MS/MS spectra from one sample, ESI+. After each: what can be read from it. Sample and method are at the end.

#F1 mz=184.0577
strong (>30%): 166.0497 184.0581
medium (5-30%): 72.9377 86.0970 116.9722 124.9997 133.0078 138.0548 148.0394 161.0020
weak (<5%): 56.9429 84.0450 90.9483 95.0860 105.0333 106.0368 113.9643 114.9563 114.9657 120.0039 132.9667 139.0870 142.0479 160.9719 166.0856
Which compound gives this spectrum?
C6H11NNaO4+; most likely C6H11NO4 as [M+Na]+. No structure assigned. Observed at 1.4 min.

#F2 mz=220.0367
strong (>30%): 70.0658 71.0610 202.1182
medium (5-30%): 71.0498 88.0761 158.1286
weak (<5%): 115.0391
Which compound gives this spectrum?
Ion formula probably C9H11KNO3+. Another ion of the same compound would help confirm this. Much of the strong signal is not assigned to this ion. Observed at 1.5 min.

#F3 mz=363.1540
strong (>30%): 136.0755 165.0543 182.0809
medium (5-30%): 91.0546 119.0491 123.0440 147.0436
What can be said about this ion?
Tentatively Tyrosine, NC(Cc1ccc(O)cc1)C(=O)O (C9H11NO3, [2M+H]+). Another ion of the same compound would help confirm this. (p = 0.70). Observed at 1.5 min.
Fragment ions: 91.0546: C7H7+ | 119.0491: C8H7O+ | 123.0440: C7H7O2+ | 136.0755: C8H10NO+ | 165.0543: C9H9O3+ | 182.0809: C9H12NO3+

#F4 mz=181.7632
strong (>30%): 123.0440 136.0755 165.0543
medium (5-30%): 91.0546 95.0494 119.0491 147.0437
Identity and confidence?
Unassigned. Observed at 1.5 min.

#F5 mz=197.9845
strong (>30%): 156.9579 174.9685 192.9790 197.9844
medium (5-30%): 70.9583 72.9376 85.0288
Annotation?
Likely inorganic or metal-containing ion. (p = 0.80). Observed at 1.6 min.

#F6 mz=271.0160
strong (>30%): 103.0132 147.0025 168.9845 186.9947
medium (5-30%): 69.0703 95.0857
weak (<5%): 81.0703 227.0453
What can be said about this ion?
Fragments with one fitting formula: 69.0703 C5H9+. Observed at 1.6 min.

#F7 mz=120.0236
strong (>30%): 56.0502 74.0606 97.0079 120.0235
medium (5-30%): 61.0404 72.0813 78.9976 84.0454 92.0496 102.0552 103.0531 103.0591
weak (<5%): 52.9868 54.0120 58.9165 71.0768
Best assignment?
Fragments with one fitting formula: 56.0502 C3H6N+. Observed at 1.7 min.

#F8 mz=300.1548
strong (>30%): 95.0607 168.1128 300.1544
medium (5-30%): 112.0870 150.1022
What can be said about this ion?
Mass differences fit C5H8O4 to 168.1128. Fragments with one fitting formula: 112.0870 C5H10N3+, 95.0607 C5H7N2+. Formula candidates: C12H19N7NaO+ (100% of fragment height). Observed at 1.8 min.

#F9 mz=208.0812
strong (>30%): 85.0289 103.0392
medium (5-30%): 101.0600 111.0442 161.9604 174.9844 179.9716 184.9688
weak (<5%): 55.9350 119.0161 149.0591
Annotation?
C7H14NO6+; most likely C7H10O6 as [M+NH4]+. No structure assigned. (p = 0.82). Observed at 1.9 min.
Fragment ions: 85.0289: C4H5O2+ | 101.0600: C5H9O2+ | 103.0392: C4H7O3+ | 111.0442: C6H7O2+ loss of CH7NO4

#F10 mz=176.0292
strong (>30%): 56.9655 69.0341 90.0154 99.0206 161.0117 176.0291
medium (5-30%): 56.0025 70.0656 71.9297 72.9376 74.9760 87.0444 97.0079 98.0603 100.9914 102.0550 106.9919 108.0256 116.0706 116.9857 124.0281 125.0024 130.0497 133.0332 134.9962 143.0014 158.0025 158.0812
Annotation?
Not annotated. Observed at 2.0 min.

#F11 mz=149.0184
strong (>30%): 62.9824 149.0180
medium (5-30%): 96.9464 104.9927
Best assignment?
Likely inorganic or metal-containing ion. This scan alone may not settle the call. (p = 0.76). Observed at 2.0 min.

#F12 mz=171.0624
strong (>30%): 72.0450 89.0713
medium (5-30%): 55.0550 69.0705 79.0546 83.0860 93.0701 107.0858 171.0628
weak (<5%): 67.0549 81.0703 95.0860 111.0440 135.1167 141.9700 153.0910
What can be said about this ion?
C6H12NaO4+; most likely C6H12O4 as [M+Na]+. No structure assigned. Observed at 2.1 min.

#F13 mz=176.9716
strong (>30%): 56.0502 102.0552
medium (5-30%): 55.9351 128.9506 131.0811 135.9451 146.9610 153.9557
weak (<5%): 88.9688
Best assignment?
Mass differences fit CH2O to 146.9610. Observed at 2.2 min.

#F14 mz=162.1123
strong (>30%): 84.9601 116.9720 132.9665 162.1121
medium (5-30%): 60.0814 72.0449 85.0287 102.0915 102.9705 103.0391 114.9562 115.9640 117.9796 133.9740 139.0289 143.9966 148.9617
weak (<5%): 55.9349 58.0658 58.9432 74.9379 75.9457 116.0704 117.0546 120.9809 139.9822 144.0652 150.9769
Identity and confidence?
Composition C7H16NO3+; not identified further. Much of the strong signal is not assigned to this ion. Observed at 2.2 min.

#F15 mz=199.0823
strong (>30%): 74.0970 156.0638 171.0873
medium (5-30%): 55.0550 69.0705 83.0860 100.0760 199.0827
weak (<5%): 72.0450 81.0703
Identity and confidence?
C7H11N4O3+; most likely C7H10N4O3 as [M+H]+. No structure assigned. This spectrum alone may not be enough to confirm it. (p = 0.70). Observed at 2.3 min.
Fragment ions: 55.0550: C4H7+ | 69.0705: C5H9+ | 72.0450: C3H6NO+ | 100.0760: C5H10NO+ loss of C2HN3O2 | 156.0638: C5H8N4O2+• | 171.0873: C6H11N4O2+ loss of CO | 199.0827: C7H11N4O3+ (precursor)
Ranked candidates for C7H10N4O3 [M+H]+: 6-Amino-5-(N-methylformylamino)-1-methyluracil, CN(C=O)c1c(N)n(C)c(=O)[nH]c1=O 0.16 | none of these 0.84

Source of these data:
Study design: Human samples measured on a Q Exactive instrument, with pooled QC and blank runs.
Method: Q Exactive
Run type: pooled QC
Data set: data grenoble-08-06-2020-blabla
MassIVE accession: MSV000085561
